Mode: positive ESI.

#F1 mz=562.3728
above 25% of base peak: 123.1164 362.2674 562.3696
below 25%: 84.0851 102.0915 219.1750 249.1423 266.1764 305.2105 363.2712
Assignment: Ranked ion formulas (unconfirmed): C32H52NO7+ (67% of fragment height). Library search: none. Elutes at 338 s.

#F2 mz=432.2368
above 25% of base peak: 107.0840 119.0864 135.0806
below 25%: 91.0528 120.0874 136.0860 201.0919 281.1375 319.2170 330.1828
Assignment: Ion formula probably C24H34NO6+. Elutes at 354 s.
Peaks: m/z 91.0528 C7H7+; m/z 107.0840 C8H11+; m/z 119.0864 C9H11+; m/z 135.0806 C9H11O+; m/z 201.0919 C13H13O2+; m/z 281.1375 C15H21O5+ loss of C9H13NO

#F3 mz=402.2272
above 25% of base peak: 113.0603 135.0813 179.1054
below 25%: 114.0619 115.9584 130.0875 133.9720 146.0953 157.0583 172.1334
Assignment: Ion formula probably C23H32NO5+. Elutes at 391 s.
Chance of each structure for C23H28O5 [M+NH4]+: C=C(C)C(=O)OCCOc1ccc(C(C)(C)c2ccc(OCCO)cc2)cc1 (in silico) 11%; something else 89%
Peaks: m/z 113.0603 C6H9O2+; m/z 135.0813 C9H11O+; m/z 172.1334 C9H18NO2+; m/z 179.1054 C11H15O2+

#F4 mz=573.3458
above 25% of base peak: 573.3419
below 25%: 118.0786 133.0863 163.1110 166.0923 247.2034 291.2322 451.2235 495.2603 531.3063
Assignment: No confident formula. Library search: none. Elutes at 415 s.

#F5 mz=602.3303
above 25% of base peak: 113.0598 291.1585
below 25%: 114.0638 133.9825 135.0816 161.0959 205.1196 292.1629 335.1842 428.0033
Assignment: C33H48NO9+; most likely C33H44O9 as [M+NH4]+. No structure assigned. Elutes at 459 s.
Chance of each structure for C33H44O9 [M+NH4]+: C=C(C)C(=O)OCCOCCOCCOc1ccc(C(C)(C)c2ccc(OCCOCCOC(=O)C(=C)C)cc2)cc1 38%; something else 62%
Peaks: m/z 113.0598 C6H9O2+; m/z 135.0816 C9H11O+; m/z 161.0959 C11H13O+; m/z 291.1585 C17H23O4+; m/z 335.1842 C19H27O5+

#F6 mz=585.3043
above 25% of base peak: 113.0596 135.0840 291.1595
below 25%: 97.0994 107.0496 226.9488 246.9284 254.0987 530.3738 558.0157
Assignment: Ion formula probably C33H45O9+. Some main peaks are unassigned, so the spectrum may be mixed. Elutes at 460 s.

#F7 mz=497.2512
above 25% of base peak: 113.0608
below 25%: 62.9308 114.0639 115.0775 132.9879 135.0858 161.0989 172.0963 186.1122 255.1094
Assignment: Ion formula probably C29H37O7+. This ion alone may not settle the call. Elutes at 469 s.
Peaks: m/z 113.0608 C6H9O2+

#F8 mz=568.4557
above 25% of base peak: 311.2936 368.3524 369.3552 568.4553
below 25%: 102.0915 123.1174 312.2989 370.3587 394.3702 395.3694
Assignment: C33H62NO6+; most likely C33H61NO6 as [M+H]+. No structure assigned. Elutes at 477 s.
Chance of each structure for C33H61NO6 [M+H]+: CCCCCCCCCCCCCCCCCC(=O)OCCN1C(C)(C)CC(OC(=O)CCC(=O)O)CC1(C)C (in silico) 22%; something else 78%
Peaks: m/z 102.0915 C5H12NO+; m/z 123.1174 C9H15+; m/z 311.2936 C20H39O2+; m/z 368.3524 C23H46NO2+; m/z 394.3702 C25H48NO2+ loss of C8H14O4; m/z 568.4553 C33H62NO6+ precursor

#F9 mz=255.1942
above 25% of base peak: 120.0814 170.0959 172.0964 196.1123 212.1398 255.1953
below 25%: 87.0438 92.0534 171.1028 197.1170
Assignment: Small ions: 87.0438 C4H7O2+. No confident formula. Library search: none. Elutes at 484 s.

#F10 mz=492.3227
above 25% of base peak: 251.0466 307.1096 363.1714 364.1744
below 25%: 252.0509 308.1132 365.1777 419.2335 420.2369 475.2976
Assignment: [M+NH4]+ of C28H43O4P; best candidate, uncertain: bis(2,4-ditert-butylphenyl) hydrogen phosphate, CC(C)(C)c1ccc(OP(=O)(O)Oc2ccc(C(C)(C)C)cc2C(C)(C)C)c(C(C)(C)C)c1. Elutes at 488 s.
Chance of each structure for C28H43O4P [M+NH4]+: bis(2,4-ditert-butylphenyl) hydrogen phosphate, CC(C)(C)c1ccc(OP(=O)(O)Oc2ccc(C(C)(C)C)cc2C(C)(C)C)c(C(C)(C)C)c1 62%; bis(2,6-ditert-butylphenyl) hydrogen phosphate, CC(C)(C)c1cccc(C(C)(C)C)c1OP(=O)(O)Oc1c(C(C)(C)C)cccc1C(C)(C)C 4%; bis(3,5-ditert-butylphenyl) hydrogen phosphate, CC(C)(C)c1cc(OP(=O)(O)Oc2cc(C(C)(C)C)cc(C(C)(C)C)c2)cc(C(C)(C)C)c1 3%; something else 31%
Peaks: m/z 307.1096 C16H20O4P+ loss of C12H27N; m/z 363.1714 C20H28O4P+ loss of C8H19N; m/z 419.2335 C24H36O4P+ loss of C4H11N

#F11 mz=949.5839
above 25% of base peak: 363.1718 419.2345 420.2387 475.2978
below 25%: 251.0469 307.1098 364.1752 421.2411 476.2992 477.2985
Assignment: Ion formula probably C56H87O8P2+. Elutes at 490 s.

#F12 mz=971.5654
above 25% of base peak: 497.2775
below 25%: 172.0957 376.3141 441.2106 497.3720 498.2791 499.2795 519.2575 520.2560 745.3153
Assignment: C56H86NaO8P2+; most likely C28H43O4P as [2M+Na]+. No structure assigned. This ion alone may not settle the call. Elutes at 493 s.

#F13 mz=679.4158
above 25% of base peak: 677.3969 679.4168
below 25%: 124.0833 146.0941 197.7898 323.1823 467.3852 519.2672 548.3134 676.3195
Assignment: Composition C39H60NaO8+; not identified further. This ion alone may not settle the call. Elutes at 496 s.

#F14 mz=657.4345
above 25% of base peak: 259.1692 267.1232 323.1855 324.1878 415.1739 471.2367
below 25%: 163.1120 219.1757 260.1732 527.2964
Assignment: [M+H]+ of C39H60O8; best candidate, uncertain: CC(C)(C)c1cc(CCC(=O)OCC(CO)(CO)COC(=O)CCc2cc(C(C)(C)C)c(O)c(C(C)(C)C)c2)cc(C(C)(C)C)c1O. Likely class: Benzene and substituted derivatives. Elutes at 497 s.
Chance of each structure for C39H60O8 [M+H]+: CC(C)(C)c1cc(CCC(=O)OCC(CO)(CO)COC(=O)CCc2cc(C(C)(C)C)c(O)c(C(C)(C)C)c2)cc(C(C)(C)C)c1O 62%; CC(C)(C)c1cc(CCC(=O)OCC(C)(COC(=O)CCc2cc(C(C)(C)C)c(O)c(C(C)(C)C)c2)C(O)O)cc(C(C)(C)C)c1O 7%; something else 31%
Peaks: m/z 163.1120 C11H15O+; m/z 219.1757 C15H23O+; m/z 259.1692 C17H23O2+; m/z 267.1232 C14H19O5+; m/z 323.1855 C18H27O5+; m/z 415.1739 C23H27O7+; m/z 471.2367 C27H35O7+ loss of C12H26O; m/z 527.2964 C31H43O7+ loss of C8H18O

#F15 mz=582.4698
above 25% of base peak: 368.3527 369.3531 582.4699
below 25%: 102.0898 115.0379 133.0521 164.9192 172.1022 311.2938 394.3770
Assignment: No confident formula. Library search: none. Elutes at 506 s.

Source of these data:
Instrument: maXis
Sample: run type: blank; method: C18 reversed phase, positive mode, LC-MS/MS, maXis Impact
Data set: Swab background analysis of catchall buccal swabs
